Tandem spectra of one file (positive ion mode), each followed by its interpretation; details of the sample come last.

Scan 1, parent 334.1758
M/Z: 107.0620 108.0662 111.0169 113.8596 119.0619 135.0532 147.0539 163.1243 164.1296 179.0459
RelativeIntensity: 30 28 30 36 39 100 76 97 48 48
assignment: [C6H7N2+] [C3H10NO3+] - - [C7H7N2+] - - [C10H15N2+ loss of C7H9NO4] - [C8H7N2O3+ loss of C9H17NO]
Call: Tentative composition C17H24N3O4+. (p = 0.57). Eluted at 255 s.
Possible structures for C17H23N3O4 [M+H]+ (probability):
  CC(C)C(NC(=O)N1c2ccccc2NC(=O)C1C(C)C)C(=O)O, p=0.29
  something else, p=0.71

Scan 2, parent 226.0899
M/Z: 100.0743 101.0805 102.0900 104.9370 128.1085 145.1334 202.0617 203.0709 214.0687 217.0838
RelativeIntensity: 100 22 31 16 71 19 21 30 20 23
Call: Formula candidates: C11H16NO2S+, score 0.14. Eluted at 259 s.

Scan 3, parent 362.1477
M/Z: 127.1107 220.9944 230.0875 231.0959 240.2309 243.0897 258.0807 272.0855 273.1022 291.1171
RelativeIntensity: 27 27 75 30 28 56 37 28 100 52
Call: Tentative composition C21H20N3O3+. Some main peaks are unassigned, so the spectrum may be mixed. Eluted at 293 s.

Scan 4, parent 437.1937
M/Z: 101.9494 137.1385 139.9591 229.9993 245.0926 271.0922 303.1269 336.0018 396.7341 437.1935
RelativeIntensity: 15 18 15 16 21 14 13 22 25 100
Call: Tentative composition C24H30NaO6+. A better scan would help confirm this. Eluted at 320 s.

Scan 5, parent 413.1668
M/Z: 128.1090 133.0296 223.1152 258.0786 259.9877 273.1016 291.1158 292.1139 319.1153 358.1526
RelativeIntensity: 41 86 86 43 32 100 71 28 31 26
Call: Low-mass fragments fit 128.1090 C7H14NO+. Eluted at 248 s.

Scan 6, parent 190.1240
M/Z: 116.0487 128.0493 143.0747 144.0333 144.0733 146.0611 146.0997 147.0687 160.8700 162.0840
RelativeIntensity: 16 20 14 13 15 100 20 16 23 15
assignment: [C8H6N+ loss of C4H10O] [C9H6N+ loss of C3H10O] - - - [C9H8NO+ loss of C3H8] - - - -
Call: Tentative composition C12H16NO+. (p = 0.57). Eluted at 298 s.

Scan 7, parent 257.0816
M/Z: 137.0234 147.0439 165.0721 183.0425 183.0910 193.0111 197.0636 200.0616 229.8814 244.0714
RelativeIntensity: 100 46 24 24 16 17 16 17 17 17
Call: Tentative composition C15H13O4+. Some main peaks are unassigned, so the spectrum may be mixed. Eluted at 243 s.

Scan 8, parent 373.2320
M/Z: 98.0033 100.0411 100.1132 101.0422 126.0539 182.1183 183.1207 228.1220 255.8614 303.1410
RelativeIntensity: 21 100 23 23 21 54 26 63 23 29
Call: Low-mass fragments fit 100.1132 C6H14N+, 100.0411 C4H6NO2+. Eluted at 272 s.

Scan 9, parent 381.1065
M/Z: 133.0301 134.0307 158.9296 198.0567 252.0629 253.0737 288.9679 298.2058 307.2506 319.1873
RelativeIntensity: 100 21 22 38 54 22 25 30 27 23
assignment: [C8H5O2+] - - [C12H8NO2+ loss of C8H9NO4] - - - - - -
Call: [M+H]+ of C20H16N2O6, probably O=C1OC(N2C(=O)CCC2C(=O)Nc2ccc3c(c2)OCO3)c2ccccc21. (p = 0.83). Eluted at 221 s.
Possible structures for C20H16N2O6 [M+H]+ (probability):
  O=C1OC(N2C(=O)CCC2C(=O)Nc2ccc3c(c2)OCO3)c2ccccc21, p=0.83
  something else, p=0.17

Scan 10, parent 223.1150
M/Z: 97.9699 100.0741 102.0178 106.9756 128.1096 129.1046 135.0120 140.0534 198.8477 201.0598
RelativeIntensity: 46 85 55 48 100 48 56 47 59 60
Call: No confident match or formula. Eluted at 232 s.

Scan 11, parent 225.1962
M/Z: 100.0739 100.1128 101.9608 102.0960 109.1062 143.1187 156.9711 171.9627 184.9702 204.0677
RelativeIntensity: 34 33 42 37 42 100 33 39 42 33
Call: Low-mass fragments fit 100.1128 C6H14N+. Eluted at 294 s.

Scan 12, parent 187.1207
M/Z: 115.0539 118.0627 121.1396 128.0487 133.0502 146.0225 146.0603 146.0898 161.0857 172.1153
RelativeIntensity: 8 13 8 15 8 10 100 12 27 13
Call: Neutral losses: C3H9N to 128.0487. Eluted at 283 s.

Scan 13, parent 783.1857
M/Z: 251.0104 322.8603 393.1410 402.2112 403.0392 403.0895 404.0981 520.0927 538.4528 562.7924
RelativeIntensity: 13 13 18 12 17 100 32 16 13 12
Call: Tentatively O=C1OC(N2C(=O)CCC2C(=O)Nc2ccc3c(c2)OCO3)c2ccccc21 (C20H16N2O6, [2M+Na]+). Another ion of the same compound would help confirm this. (p = 0.61). Eluted at 237 s.

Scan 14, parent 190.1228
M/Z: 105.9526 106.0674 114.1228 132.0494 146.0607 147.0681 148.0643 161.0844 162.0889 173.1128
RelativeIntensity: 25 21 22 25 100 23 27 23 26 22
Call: Likely formula C12H15NO ([M+H]+, ion C12H16NO+). Some main peaks are unassigned, so the spectrum may be mixed. Eluted at 299 s.

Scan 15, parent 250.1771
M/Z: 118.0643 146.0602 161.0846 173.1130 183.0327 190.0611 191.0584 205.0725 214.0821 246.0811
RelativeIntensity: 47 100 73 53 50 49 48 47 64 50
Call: Tentative composition C13H25NNaO2+. Another ion of the same compound would help confirm this. Some main peaks are unassigned, so the spectrum may be mixed. Eluted at 280 s.

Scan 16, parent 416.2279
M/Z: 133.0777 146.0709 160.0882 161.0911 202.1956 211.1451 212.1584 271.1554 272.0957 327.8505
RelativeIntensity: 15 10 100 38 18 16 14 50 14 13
assignment: [C8H9N2+] [C8H8N3+] [C9H10N3+] - - [C11H19N2O2+] - [C15H19N4O+ loss of C6H11NO3] - -
Call: Likely formula C21H29N5O4 ([M+H]+, ion C21H30N5O4+). (p = 0.74). Eluted at 272 s.
Possible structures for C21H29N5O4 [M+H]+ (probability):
  CC(C)CC(NC(=O)N1CCn2c1nc1ccccc12)C(=O)NC(C(=O)O)C(C)C, p=0.29
  CCC(C)C(NC(=O)N1CCn2c1nc1ccccc12)C(=O)NC(C(=O)O)C(C)C, p=0.19
  CC(C)CC(NC(=O)C(NC(=O)N1CCn2c1nc1ccccc12)C(C)C)C(=O)O, p=0.10
  CC(C)C(NC(=O)CCCCCNC(=O)N1CCn2c1nc1ccccc12)C(=O)O, p=0.10
  CCC(C)C(NC(=O)C(NC(=O)N1CCn2c1nc1ccccc12)C(C)C)C(=O)O, p=0.04
  something else, p=0.28

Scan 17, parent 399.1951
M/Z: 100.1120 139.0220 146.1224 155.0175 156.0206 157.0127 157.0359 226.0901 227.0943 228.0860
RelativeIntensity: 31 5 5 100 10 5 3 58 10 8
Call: Low-mass fragments fit 100.1120 C6H14N+. Formula candidates: C19H31N2O5S+, score 0.10. Eluted at 305 s.

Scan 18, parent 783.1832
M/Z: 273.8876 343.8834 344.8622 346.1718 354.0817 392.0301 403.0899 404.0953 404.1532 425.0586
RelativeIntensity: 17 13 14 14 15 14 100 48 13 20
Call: Tentatively O=C1OC(N2C(=O)CCC2C(=O)Nc2ccc3c(c2)OCO3)c2ccccc21 (C20H16N2O6, [2M+Na]+). Another ion of the same compound would help confirm this. (p = 0.56). Eluted at 235 s.

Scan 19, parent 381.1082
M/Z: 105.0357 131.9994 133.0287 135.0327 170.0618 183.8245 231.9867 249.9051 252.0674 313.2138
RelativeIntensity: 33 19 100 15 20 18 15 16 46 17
assignment: - - [C8H5O2+] - [C11H8NO+] - - - [C15H10NO3+ loss of C5H7NO3] -
Call: [M+H]+ of C20H16N2O6, probably O=C1OC(N2C(=O)CCC2C(=O)Nc2ccc3c(c2)OCO3)c2ccccc21. (p = 0.87). Eluted at 222 s.
Possible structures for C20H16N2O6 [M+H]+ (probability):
  O=C1OC(N2C(=O)CCC2C(=O)Nc2ccc3c(c2)OCO3)c2ccccc21, p=0.87
  something else, p=0.13

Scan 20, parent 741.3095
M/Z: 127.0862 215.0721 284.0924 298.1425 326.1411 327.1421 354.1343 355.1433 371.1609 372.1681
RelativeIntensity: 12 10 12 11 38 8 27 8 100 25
assignment: [C6H11N2O+] [C13H11O3+] [C16H14NO4+] - [C19H20NO4+] - - - - -
Call: [2M+H]+ of C20H22N2O5; a weak lead is NC(=O)C1CCN(C(=O)COc2ccc3c4c(c(=O)oc3c2)CCC4)CC1 or something close to it. Another ion of the same compound would help confirm this. (p = 0.69). Eluted at 244 s.

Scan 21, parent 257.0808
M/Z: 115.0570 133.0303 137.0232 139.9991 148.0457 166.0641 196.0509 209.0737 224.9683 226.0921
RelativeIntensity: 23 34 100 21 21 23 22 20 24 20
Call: Tentative composition C15H13O4+. Some main peaks are unassigned, so the spectrum may be mixed. Eluted at 241 s.

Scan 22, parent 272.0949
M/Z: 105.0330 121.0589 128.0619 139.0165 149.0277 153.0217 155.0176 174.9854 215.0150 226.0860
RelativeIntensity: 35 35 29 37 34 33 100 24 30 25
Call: Formula candidates: C12H18NO4S+, score 0.49. Eluted at 266 s.

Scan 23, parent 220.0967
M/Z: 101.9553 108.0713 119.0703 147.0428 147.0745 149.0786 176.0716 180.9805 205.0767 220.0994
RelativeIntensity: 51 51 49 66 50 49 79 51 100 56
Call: Tentative composition C12H14NO3+. Some main peaks are unassigned, so the spectrum may be mixed. Eluted at 209 s.

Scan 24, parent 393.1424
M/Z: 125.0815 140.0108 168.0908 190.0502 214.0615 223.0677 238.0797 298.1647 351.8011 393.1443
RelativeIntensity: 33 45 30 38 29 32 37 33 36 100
assignment: - - - - [C14H9NNa+ loss of C6H13NO5] [C8H12N2NaO4+ loss of C12H10O] - - - [C20H22N2NaO5+ precursor]
Call: Tentatively NC(=O)C1CCN(C(=O)COc2ccc3c4c(c(=O)oc3c2)CCC4)CC1 (C20H22N2O5, [M+Na]+). Likely class: Coumarins and derivatives. Another ion of the same compound would help confirm this. (p = 0.64). Eluted at 242 s.

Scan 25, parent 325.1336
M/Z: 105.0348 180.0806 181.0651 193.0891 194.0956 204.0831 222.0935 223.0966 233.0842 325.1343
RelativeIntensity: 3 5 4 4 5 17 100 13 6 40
assignment: - [C13H10N+ loss of C9H7NO] - - [C14H12N+ loss of C8H5NO] [C15H10N+ loss of C7H7NO] [C15H12NO+ loss of C7H5N] - - [C22H17N2O+ precursor]
Call: Likely formula C22H16N2O ([M+H]+, ion C22H17N2O+). (p = 0.82). Eluted at 324 s.
Possible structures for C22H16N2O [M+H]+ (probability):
  O=C1C(=Nc2ccccc2)C=C(Nc2ccccc2)c2ccccc21, p=0.15
  something else, p=0.85

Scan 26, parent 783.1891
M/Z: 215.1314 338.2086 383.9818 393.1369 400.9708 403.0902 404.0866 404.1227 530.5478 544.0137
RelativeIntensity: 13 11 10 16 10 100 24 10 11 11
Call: Tentatively O=C1OC(N2C(=O)CCC2C(=O)Nc2ccc3c(c2)OCO3)c2ccccc21 (C20H16N2O6, [2M+Na]+). Another ion of the same compound would help confirm this. (p = 0.62). Eluted at 238 s.

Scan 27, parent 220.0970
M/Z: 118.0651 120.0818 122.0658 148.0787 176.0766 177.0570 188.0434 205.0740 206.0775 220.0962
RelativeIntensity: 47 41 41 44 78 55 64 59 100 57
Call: Tentative composition C12H14NO3+. Some main peaks are unassigned, so the spectrum may be mixed. Eluted at 173 s.

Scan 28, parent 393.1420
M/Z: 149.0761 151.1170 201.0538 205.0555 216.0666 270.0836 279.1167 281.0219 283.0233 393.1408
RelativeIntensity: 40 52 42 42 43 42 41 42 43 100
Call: Ion formula C20H22N2NaO5+; adduct and structure open. Another ion of the same compound would help confirm this. Some main peaks are unassigned, so the spectrum may be mixed. Eluted at 239 s.

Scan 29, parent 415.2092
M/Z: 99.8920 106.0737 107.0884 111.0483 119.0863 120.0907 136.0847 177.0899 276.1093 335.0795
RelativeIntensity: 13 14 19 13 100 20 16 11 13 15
assignment: - - - - [C9H11+] - - - - -
Call: [M+Na]+ of C22H32O6; a weak lead is CC(=O)OCC(=CC(=O)O)CCC1C(C=O)=CC(O)C2C(C)(C)CCCC12C or something close to it. A better scan would help confirm this. (p = 0.54). Eluted at 321 s.
Possible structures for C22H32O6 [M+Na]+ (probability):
  CC(=O)OCC(=CC(=O)O)CCC1C(C=O)=CC(O)C2C(C)(C)CCCC12C, p=0.36
  something else, p=0.64

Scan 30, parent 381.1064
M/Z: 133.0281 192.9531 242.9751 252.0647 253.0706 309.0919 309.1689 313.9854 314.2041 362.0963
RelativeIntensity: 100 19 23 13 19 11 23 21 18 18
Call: [M+H]+ of C20H16N2O6, probably O=C1OC(N2C(=O)CCC2C(=O)Nc2ccc3c(c2)OCO3)c2ccccc21. Some main peaks are unassigned, so the spectrum may be mixed. Eluted at 219 s.

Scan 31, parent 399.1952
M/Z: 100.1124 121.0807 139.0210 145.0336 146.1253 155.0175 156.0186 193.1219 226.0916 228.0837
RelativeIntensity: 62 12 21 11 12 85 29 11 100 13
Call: Low-mass fragments fit 100.1124 C6H14N+. Formula candidates: C19H31N2O5S+, score 0.08. Eluted at 302 s.

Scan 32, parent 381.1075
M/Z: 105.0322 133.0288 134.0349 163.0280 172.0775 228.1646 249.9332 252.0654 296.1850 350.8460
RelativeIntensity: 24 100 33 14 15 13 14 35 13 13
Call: [M+H]+ of C20H16N2O6, probably O=C1OC(N2C(=O)CCC2C(=O)Nc2ccc3c(c2)OCO3)c2ccccc21. Eluted at 226 s.

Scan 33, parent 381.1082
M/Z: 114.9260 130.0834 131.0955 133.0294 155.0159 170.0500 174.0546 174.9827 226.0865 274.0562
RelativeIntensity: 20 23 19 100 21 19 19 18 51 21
assignment: - - - [C8H5O2+] - - [C10H8NO2+] - [C14H12NO2+ loss of C6H5NO4] -
Call: [M+H]+ of C20H16N2O6; a weak lead is O=C1OC(N2C(=O)CCC2C(=O)Nc2ccc3c(c2)OCO3)c2ccccc21 or something close to it. (p = 0.57). Eluted at 255 s.
Possible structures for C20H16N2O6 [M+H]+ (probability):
  O=C1OC(N2C(=O)CCC2C(=O)Nc2ccc3c(c2)OCO3)c2ccccc21, p=0.43
  something else, p=0.57

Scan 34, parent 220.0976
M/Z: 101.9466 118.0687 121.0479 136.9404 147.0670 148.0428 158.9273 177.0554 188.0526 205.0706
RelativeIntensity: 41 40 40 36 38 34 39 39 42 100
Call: Ion formula C12H14NO3+; adduct and structure open. A better scan would help confirm this. Some main peaks are unassigned, so the spectrum may be mixed. Eluted at 210 s.

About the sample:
Acquired on: maXis
Run details: run type: standard; material: natural product library compound MLS001049035; method: Bruker maXis qTOF, positive ESI, C18 reversed phase LC-MS/MS
Title: NIH Natural Products Library
